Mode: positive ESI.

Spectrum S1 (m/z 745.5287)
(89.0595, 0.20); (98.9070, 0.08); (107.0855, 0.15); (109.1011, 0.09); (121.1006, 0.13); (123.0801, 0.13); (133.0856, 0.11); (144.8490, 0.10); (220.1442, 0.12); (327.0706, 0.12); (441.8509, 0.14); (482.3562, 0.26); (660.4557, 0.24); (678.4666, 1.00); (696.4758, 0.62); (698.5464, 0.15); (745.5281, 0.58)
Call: Fragments with one fitting formula: 123.0801 C8H11O+, 121.1006 C9H13+, 109.1011 C8H13+, 107.0855 C8H11+, 89.0595 C4H9O2+. Possible markers: 89.0595 (polyethylene glycol unit). No confident formula. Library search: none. RT = 3.0 min CE 35.

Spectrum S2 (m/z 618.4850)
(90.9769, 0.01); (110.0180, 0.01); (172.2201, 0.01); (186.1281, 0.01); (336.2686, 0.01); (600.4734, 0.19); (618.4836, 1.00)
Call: Neutral losses: H2O to 600.4734. Formula candidates: C34H69NO6P+, score 0.85; C36H64N3O5+, score 0.15. If right, neutral C34H68NO6P, [M+H]+. If C34H69NO6P+: assigned ions: 600.4734 C34H67NO5P+, 336.2686 C24H34N+, 186.1281 C13H16N+. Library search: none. RT = 3.0 min CE 35.

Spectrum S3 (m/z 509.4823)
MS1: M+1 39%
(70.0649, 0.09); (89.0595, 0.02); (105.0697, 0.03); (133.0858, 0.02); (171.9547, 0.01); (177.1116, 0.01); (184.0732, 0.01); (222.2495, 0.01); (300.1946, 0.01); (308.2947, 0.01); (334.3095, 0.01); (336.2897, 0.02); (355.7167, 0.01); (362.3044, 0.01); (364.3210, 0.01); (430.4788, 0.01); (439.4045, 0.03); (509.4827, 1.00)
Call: Fragments with one fitting formula: 105.0697 C8H9+, 89.0595 C4H9O2+, 70.0649 C4H8N+. Possible markers: 89.0595 (polyethylene glycol unit), 70.0649 (proline immonium). No confident formula. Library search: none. RT = 3.0 min CE 35.

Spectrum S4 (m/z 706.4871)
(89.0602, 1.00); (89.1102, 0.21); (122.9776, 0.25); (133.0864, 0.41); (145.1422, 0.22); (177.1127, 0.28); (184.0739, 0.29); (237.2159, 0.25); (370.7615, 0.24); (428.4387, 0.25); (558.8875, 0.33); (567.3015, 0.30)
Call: Fragments with one fitting formula: 89.0602 C4H9O2+. Possible markers: 89.0602 (polyethylene glycol unit). No confident formula. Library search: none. RT = 3.0 min CE 35.

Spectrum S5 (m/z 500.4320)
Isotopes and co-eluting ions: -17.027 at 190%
(70.0651, 0.35); (89.0595, 0.42); (106.9771, 0.34); (117.0907, 1.00) C6H13O2+; (175.1329, 0.92) C9H19O3+; (185.0351, 0.32)
Call: Tentative composition C29H58NO5+. A better scan would help confirm this. (p = 0.74). RT = 3.0 min CE 35.

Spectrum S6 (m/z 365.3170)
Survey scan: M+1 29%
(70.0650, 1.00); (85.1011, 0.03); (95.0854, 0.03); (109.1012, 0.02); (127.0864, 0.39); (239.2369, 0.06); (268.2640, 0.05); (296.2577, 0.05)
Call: Formula candidates: C22H41N2O2+, score 0.81. If right, neutral C22H40N2O2, [M+H]+. If C22H41N2O2+: fragments: 296.2577 C18H34NO2+, 268.2640 C17H34NO+, 239.2369 C16H31O+, 127.0864 C6H11N2O+, 70.0650 C4H8N+. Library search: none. RT = 3.0 min CE 35.

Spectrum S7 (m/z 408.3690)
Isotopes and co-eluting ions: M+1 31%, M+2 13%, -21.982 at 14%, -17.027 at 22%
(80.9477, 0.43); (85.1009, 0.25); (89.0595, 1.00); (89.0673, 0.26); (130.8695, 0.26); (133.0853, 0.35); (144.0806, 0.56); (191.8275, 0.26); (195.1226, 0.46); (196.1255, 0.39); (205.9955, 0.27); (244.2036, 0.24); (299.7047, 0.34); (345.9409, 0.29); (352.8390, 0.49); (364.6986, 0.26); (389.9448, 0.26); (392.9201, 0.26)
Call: The ion is C22H50NO5+. A better scan would help confirm this. Some main peaks are unassigned, so the spectrum may be mixed. RT = 3.0 min CE 35.

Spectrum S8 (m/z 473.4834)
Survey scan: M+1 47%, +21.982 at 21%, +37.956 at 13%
(155.8235, 0.01); (235.2169, 0.01) C15H27N2+; (403.4052, 0.06) C27H51N2+ (loss of C5H10); (473.4831, 1.00) C32H61N2+ precursor
Call: Tentative composition C32H61N2+. (p = 0.76). RT = 3.0 min CE 35.

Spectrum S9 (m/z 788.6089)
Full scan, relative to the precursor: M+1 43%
(87.0440, 0.13) C4H7O2+; (89.0595, 1.00) C4H9O2+; (90.0629, 0.09); (92.1305, 0.06); (97.1009, 0.10) C7H13+; (111.1168, 0.13) C8H15+; (117.0908, 0.11) C6H13O2+; (133.0857, 0.94); (134.0891, 0.14); (138.1497, 0.10); (140.9106, 0.08); (141.1162, 0.09); (177.1121, 0.38) C8H17O4+; (188.0845, 0.11); (205.9296, 0.11); (216.2477, 0.09); (283.1766, 0.11) C15H25NO4+•; (313.3096, 0.23) C20H41O2+; (357.3364, 0.15) C22H45O3+; (415.4077, 0.11); (418.7217, 0.13); (772.5853, 0.50)
Call: Tentatively CCCCCCCCCCCCCCCCOCCOCCOCCOCCOCCOCCOCCOCCOCCOCCOCCOCCO or a related isomer (C40H82O13, [M+NH4]+). (p = 0.51). RT = 3.1 min CE 35.
Chance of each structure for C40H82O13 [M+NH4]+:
  0.20 CCCCCCCCCCCCCCCCOCCOCCOCCOCCOCCOCCOCCOCCOCCOCCOCCOCCO
  0.05 CCCCCCCCC(CCCCCC)COCCOCCOCCOCCOCCOCCOCCOCCOCCOCCOCCOCCO
  0.04 CCCCCCCCCCCCC(CC)COCCOCCOCCOCCOCCOCCOCCOCCOCCOCCOCCOCCO
  0.71 none of these

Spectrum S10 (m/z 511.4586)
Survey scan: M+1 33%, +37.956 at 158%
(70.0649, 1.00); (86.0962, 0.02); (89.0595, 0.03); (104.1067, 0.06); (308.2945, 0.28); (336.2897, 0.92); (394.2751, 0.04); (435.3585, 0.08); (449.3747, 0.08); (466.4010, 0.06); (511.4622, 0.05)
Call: Formula candidates: C29H59N4O3+, score 0.50. If right, neutral C29H58N4O3, [M+H]+. If C29H59N4O3+: main product ions: 466.4010 C27H52N3O3+, 336.2897 C21H38NO2+, 308.2945 C20H38NO+, 104.1067 C5H14NO+, 70.0649 C4H8N+. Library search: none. RT = 3.1 min CE 35.

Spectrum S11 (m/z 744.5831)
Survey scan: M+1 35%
(85.1011, 0.15) C6H13+; (87.0439, 0.10) C4H7O2+; (89.0595, 1.00) C4H9O2+; (90.0629, 0.13); (108.1141, 0.07); (117.0908, 0.19) C6H13O2+; (133.0857, 0.76); (134.0891, 0.15); (177.1121, 0.33) C8H17O4+; (221.1385, 0.11) C10H21O5+; (237.7697, 0.10); (239.1866, 0.10); (285.2037, 0.09); (313.3096, 0.14) C20H41O2+; (314.3141, 0.12); (314.8800, 0.09); (358.3420, 0.13); (460.7854, 0.09); (483.7620, 0.11); (504.3091, 0.14); (691.6763, 0.10); (728.5605, 1.00)
Call: Tentatively CCCCCCCCCCCCCCCCOCCOCCOCCOCCOCCOCCOCCOCCOCCOCCOCCO or a related isomer (C38H78O12, [M+NH4]+). (p = 0.52). RT = 3.1 min CE 35.
Chance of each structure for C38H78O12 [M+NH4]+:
  0.30 CCCCCCCCCCCCCCCCOCCOCCOCCOCCOCCOCCOCCOCCOCCOCCOCCO
  0.70 none of these

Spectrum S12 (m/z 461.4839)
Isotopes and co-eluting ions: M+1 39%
(70.0650, 0.01) C4H8N+; (89.0594, 0.01); (90.8614, 0.01); (123.1345, 0.01); (172.1171, 0.01); (207.7701, 0.01); (209.9597, 0.01); (251.2487, 0.01) C16H31N2+; (315.8083, 0.01); (321.3260, 0.02) C21H41N2+ (loss of C10H20); (370.7955, 0.01); (391.4051, 0.06) C26H51N2+ (loss of C5H10); (461.4832, 1.00) C31H61N2+ precursor
Call: Tentative composition C31H61N2+. (p = 0.62). RT = 3.1 min CE 35.
Chance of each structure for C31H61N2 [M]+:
  0.10 1-decyl-3-pentyl-2-tridecylimidazol-3-ium, CCCCCCCCCCCCCc1n(CCCCCCCCCC)cc[n+]1CCCCC
  0.03 2-octyl-1-pentadecyl-3-pentylimidazol-3-ium, CCCCCCCCCCCCCCCn1cc[n+](CCCCC)c1CCCCCCCC
  0.87 none of these

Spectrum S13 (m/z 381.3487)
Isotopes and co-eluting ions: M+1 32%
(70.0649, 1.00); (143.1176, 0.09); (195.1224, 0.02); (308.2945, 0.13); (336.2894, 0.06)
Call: Formula candidates: C23H45N2O2+, score 0.76. If C23H45N2O2+: fragment formulas: 336.2894 C21H38NO2+, 308.2945 C20H38NO+, 143.1176 C7H15N2O+, 70.0649 C4H8N+. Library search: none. RT = 3.1 min CE 35.

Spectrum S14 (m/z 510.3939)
(70.0650, 0.11) C4H8N+; (71.0856, 0.07) C5H11+; (73.0283, 0.07) C3H5O2+; (85.1011, 0.07) C6H13+; (86.0599, 0.07) C4H8NO+; (86.0963, 0.22) C5H12N+; (89.0595, 0.24); (103.0388, 0.10) C4H7O3+; (104.1068, 1.00) C5H14NO+; (124.9997, 0.12) C2H6O4P+; (133.0858, 0.22); (163.0965, 0.04); (177.1121, 0.09); (184.0731, 0.28) C5H15NO4P+; (236.2373, 0.07) C16H30N+; (241.2160, 0.08) C15H29O2+; (283.1751, 0.16); (297.1557, 0.09); (377.3214, 0.05); (465.3819, 0.07); (483.3902, 0.04); (510.3924, 0.93) C26H57NO6P+ precursor
Call: C26H57NO6P+; most likely C26H56NO6P as [M+H]+. No structure assigned. Likely class: Glycerophospholipids. (p = 0.90) The spectrum may be mixed. RT = 3.1 min CE 35.

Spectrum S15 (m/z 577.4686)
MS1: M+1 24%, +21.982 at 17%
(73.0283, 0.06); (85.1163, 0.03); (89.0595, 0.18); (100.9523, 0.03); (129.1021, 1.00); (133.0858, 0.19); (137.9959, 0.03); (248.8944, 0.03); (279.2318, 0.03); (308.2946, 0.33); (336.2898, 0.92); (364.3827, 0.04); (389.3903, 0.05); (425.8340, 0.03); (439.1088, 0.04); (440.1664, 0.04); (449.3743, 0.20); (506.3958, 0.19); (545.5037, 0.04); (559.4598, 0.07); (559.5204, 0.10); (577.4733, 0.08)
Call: Fragments with one fitting formula: 129.1021 C6H13N2O+, 89.0595 C4H9O2+, 73.0283 C3H5O2+. Possible markers: 89.0595 (polyethylene glycol unit). No confident formula. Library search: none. RT = 3.1 min CE 35.

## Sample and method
Source: Homo sapiens
MS platform: Obitrap ID-X Tribrid
Clinical group: deceased body donor
Time: 834 days post-mortem
Decomposition stage: Skeletonised
Material: tibial bone
Method: reversed-phase C18, positive ESI, lipidomics
Study: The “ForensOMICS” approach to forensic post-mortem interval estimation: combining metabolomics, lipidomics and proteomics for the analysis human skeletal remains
